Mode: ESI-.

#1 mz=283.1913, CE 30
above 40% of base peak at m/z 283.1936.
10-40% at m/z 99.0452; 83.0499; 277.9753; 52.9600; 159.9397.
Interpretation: Best ion formula, uncertain: C16H27O4-. The spectrum may be mixed. Observed at 8.0 min.

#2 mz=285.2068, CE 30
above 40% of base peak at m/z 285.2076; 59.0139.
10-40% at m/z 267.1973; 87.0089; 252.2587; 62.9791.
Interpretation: C16H29O4-; most likely C16H30O4 as [M-H]-. No structure assigned. Estimated probability 0.77. The spectrum may be mixed. Observed at 8.0 min.
Assigned peaks: 59.0139 = C2H3O2- | 87.0089 = C3H3O3- | 267.1973 = C16H27O3- (loss of H2O) | 285.2076 = C16H29O4- (precursor)

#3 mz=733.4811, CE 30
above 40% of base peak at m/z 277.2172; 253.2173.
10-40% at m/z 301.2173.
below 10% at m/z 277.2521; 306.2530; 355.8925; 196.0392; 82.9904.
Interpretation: C42H70O8P-; most likely C42H71O8P as [M-H]-. No structure assigned. A better scan would help confirm this. Estimated probability 0.70. Observed at 8.0 min.
Candidates for C42H71O8P [M-H]-, with the chance of each: CCC=CCC=CCC=CCCCCCCCCCC(=O)OC(COC(=O)CCCCCCCC=CCC=CCC=CCC)COP(=O)(O)OC 0.27 | CCC=CCC=CCC=CCCCCCCCC(=O)OCC(COP(=O)(O)OCCC)OC(=O)CCCCCCCC=CCC=CCC=CCC 0.07 | CCC=CCC=CCC=CCC=CCCCCCCC(=O)OC(COC(=O)CCCCCCCC=CCC=CCCCCC)COP(=O)(O)OC 0.04 | not listed 0.62
Assigned peaks: 82.9904 = H4O3P- | 253.2173 = C16H29O2- | 277.2172 = C18H29O2- | 301.2173 = C20H29O2-

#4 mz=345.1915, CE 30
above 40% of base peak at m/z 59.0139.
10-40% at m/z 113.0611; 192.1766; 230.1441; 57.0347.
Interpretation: Best ion formula, uncertain: C17H29O7-. Estimated probability 0.64. The spectrum may be mixed. Observed at 8.0 min.
Assigned peaks: 57.0347 = C3H5O- | 59.0139 = C2H3O2- | 113.0611 = C6H9O2-

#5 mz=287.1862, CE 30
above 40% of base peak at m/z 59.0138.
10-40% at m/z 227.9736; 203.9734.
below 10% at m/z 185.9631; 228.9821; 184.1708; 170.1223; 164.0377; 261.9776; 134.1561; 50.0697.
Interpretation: Best ion formula, uncertain: C15H27O5-. This ion alone may not settle the call. Estimated probability 0.78. The spectrum may be mixed. Observed at 8.0 min.
Assigned peaks: 59.0138 = C2H3O2-

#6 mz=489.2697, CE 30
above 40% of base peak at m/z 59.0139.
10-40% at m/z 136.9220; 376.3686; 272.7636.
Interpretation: Best ion formula, uncertain: C24H41O10-. This ion alone may not settle the call. Estimated probability 0.73. The spectrum may be mixed. Observed at 8.0 min.
Assigned peaks: 59.0139 = C2H3O2-

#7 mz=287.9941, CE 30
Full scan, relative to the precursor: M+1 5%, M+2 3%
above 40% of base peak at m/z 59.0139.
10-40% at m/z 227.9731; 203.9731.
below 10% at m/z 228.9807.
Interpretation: Losses from the precursor: C2H4O2 to 227.9731. Formula candidates: C8H8N3O5P2-, score 0.65. The first would be C8H9N3O5P2 as [M-H]-. If C8H8N3O5P2-: fragments: 227.9731 C6H4N3O3P2-, 203.9731 C4H4N3O3P2-, 59.0139 C2H3O2-. Observed at 8.0 min.

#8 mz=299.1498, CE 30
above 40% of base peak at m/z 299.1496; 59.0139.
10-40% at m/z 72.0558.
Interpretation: Composition C15H23O6-; not identified further. A better scan would help confirm this. Estimated probability 0.96. The spectrum may be mixed. Observed at 8.0 min.
Assigned peaks: 59.0139 = C2H3O2- | 299.1496 = C15H23O6- (precursor)

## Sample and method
Species: Caenorhabditis elegans
MS platform: Thermo Orbitrap ID-X Tribrid
Method: negative mode lipidomics, C18
Time: day 1 adult
Genotype: wild type
Material: whole worms (day 1 adults)
Medium: NGM plates with OP50, 51 mM NaCl
Sample: sample source: C.Elegans tissue
Study: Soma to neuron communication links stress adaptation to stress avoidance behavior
